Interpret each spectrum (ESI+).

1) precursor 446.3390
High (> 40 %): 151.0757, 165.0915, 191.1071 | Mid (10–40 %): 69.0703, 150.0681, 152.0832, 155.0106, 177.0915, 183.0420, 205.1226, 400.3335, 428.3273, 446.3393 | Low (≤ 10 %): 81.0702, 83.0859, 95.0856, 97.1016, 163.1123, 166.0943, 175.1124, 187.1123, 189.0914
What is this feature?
Tentative formulas, best first: C26H44N3O3+ (score 0.70, explains 87%). Top candidate: [M+H]+ of C26H43N3O3. If C26H44N3O3+: fragment formulas: 428.3273 C26H42N3O2+, 400.3335 C25H42N3O+, 205.1226 C13H17O2+, 191.1071 C12H15O2+, 189.0914 C12H13O2+, 187.1123 C13H15O+, 177.0915 C11H13O2+, 175.1124 C12H15O+, 165.0915 C10H13O2+, 163.1123 C11H15O+, 151.0757 C9H11O2+, 97.1016 C7H13+, 95.0856 C7H11+, 83.0859 C6H11+, 81.0702 C6H9+, 69.0703 C5H9+. Neutral losses: CH2O2 to 400.3335. Observed at 8.2 min.

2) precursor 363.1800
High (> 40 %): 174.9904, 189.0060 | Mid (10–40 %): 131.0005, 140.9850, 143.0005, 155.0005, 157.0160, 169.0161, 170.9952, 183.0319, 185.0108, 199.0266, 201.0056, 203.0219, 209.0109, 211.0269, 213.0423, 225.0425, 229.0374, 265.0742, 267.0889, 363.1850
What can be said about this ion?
Likely metal adduct ion. Confidence 0.86. Observed at 8.1 min.

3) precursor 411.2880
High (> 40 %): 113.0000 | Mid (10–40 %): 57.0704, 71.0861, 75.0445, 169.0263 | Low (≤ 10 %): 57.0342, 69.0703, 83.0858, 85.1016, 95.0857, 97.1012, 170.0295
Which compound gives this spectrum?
[M+H]+ of C20H43O6P; a weak lead is mlpa(O-16:0), CCCCCCCCCCCCCCCCOCC(O)COP(=O)(O)OC or something close to it. Class: Glycerophospholipids. Confidence 0.62. Observed at 8.2 min.
Fragment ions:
  m/z 57.0342 C3H5O+
  m/z 57.0704 C4H9+
  m/z 69.0703 C5H9+
  m/z 71.0861 C5H11+
  m/z 75.0445 C3H7O2+
  m/z 83.0858 C6H11+
  m/z 85.1016 C6H13+
  m/z 97.1012 C7H13+
  m/z 113.0000 CH6O4P+
  m/z 169.0263 C4H10O5P+
Possible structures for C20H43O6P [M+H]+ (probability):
  mlpa(O-16:0), CCCCCCCCCCCCCCCCOCC(O)COP(=O)(O)OC: 0.62
  other: 0.38

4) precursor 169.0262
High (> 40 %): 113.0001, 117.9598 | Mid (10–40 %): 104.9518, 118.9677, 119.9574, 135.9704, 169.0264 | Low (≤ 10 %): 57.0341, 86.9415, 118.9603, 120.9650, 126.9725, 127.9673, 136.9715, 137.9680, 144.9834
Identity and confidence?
Ion formula C4H10O5P+; adduct and structure open. This scan alone may not settle the call. Much of the strong signal is not assigned to this ion. Observed at 8.2 min.

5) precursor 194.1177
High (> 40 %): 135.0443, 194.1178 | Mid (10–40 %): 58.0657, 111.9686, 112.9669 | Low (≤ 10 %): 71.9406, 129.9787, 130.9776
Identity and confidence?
Ion C11H16NO2+, likely [M]+ of C11H16NO2; structure open. Confidence 0.74. Observed at 8.1 min.
Fragment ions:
  m/z 58.0657 C3H8N+
  m/z 135.0443 C8H7O2+ (C3H9N lost)
  m/z 194.1178 precursor
Possible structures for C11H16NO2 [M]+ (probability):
  (4-carboxyphenyl)methyl-trimethylazanium, C[N+](C)(C)Cc1ccc(C(=O)O)cc1: 0.51
  other: 0.49

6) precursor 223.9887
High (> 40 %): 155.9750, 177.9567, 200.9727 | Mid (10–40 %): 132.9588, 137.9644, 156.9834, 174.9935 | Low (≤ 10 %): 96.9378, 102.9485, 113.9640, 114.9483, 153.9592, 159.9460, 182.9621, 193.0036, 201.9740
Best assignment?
Likely inorganic or metal-containing ion. Confidence 0.80. Observed at 8.1 min.

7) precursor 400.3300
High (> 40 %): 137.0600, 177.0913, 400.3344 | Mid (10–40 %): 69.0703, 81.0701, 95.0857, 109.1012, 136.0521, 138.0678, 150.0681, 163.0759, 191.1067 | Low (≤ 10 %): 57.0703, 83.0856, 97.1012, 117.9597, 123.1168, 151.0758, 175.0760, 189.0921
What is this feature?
Low-mass fragments fit 109.1012 C8H13+, 97.1012 C7H13+, 95.0857 C7H11+, 83.0856 C6H11+, 81.0701 C6H9+, 69.0703 C5H9+. Observed at 8.2 min.

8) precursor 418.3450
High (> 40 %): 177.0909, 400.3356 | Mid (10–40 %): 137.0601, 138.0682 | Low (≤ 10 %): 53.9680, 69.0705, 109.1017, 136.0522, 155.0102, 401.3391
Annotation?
Tentative formulas, best first: C23H49NO3P+ (score 0.24, explains 82%). Neutral losses: H2O to 400.3356. Low-mass fragments fit 109.1017 C8H13+, 69.0705 C5H9+. Observed at 8.2 min.

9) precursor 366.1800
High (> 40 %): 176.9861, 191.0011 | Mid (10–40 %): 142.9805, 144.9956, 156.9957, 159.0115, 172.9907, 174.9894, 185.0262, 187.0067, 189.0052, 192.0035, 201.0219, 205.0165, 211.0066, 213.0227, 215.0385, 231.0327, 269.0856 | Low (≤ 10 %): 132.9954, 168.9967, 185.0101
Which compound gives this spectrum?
Likely calcium adduct ion: CaC14H32NO7+. Confidence 0.66. Observed at 8.1 min.

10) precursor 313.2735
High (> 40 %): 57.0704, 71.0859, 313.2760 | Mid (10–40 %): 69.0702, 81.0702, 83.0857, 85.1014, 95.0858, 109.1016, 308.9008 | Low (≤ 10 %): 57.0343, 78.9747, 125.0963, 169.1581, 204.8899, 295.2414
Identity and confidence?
Probably MG 16:0, C19H38O4, as [M+H-H2O]+. Confidence 0.80. Observed at 8.1 min.
Fragment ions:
  m/z 57.0343 C3H5O+
  m/z 57.0704 C4H9+
  m/z 69.0702 C5H9+
  m/z 71.0859 C5H11+
  m/z 81.0702 C6H9+
  m/z 83.0857 C6H11+
  m/z 85.1014 C6H13+
  m/z 95.0858 C7H11+
  m/z 109.1016 C8H13+
  m/z 125.0963 C8H13O+
  m/z 169.1581 C11H21O+
  m/z 313.2760 precursor

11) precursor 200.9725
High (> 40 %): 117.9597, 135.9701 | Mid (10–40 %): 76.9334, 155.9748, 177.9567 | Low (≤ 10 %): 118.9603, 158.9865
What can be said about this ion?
Likely inorganic or metal-containing ion. Confidence 0.80. Observed at 8.1 min.

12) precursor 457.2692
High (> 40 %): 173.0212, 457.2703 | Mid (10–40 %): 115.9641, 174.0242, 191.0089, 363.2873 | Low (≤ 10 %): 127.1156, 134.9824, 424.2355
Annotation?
Ion C22H43NaO6P+, likely [M+Na]+ of C22H43O6P; structure open. This scan alone may not settle the call. Confidence 0.79. Observed at 8.2 min.
Fragment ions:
  m/z 134.9824 CH5NaO4P+
  m/z 191.0089 C4H9NaO5P+
  m/z 363.2873 C21H40NaO3+ (CH3O3P lost)
  m/z 457.2703 precursor

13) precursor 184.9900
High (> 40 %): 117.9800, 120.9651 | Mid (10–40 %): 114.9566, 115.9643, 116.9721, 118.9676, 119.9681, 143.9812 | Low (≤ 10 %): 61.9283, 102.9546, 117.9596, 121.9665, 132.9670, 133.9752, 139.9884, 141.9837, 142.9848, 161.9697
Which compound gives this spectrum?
Likely inorganic or metal-containing ion. Confidence 0.80. Observed at 8.2 min.

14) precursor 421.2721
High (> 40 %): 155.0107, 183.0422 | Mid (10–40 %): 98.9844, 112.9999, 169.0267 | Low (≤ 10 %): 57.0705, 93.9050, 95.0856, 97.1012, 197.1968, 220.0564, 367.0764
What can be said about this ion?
Tentative composition C21H42O6P+. Confidence 0.58. Observed at 8.2 min.
Fragment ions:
  m/z 57.0705 C4H9+
  m/z 95.0856 C7H11+
  m/z 97.1012 C7H13+
  m/z 98.9844 H4O4P+
  m/z 112.9999 CH6O4P+
  m/z 155.0107 C3H8O5P+
  m/z 169.0267 C4H10O5P+
  m/z 183.0422 C5H12O5P+

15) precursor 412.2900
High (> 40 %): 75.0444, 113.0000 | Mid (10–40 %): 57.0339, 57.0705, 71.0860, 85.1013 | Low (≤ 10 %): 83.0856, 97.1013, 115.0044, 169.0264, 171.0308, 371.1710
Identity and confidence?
Low-mass fragments fit 85.1013 C6H13+, 75.0444 C3H7O2+, 71.0860 C5H11+, 57.0705 C4H9+, 57.0339 C3H5O+. Observed at 8.1 min.

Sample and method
Source: Mus musculus
MS platform: Q Exactive
Preparation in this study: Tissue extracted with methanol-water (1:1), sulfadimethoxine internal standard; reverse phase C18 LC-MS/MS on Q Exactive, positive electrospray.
Material: caecum
Extract: methanol-water (1:1)
Method: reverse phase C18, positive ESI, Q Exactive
Dataset: ABX 3D Mouse Plates 1-16
Accession: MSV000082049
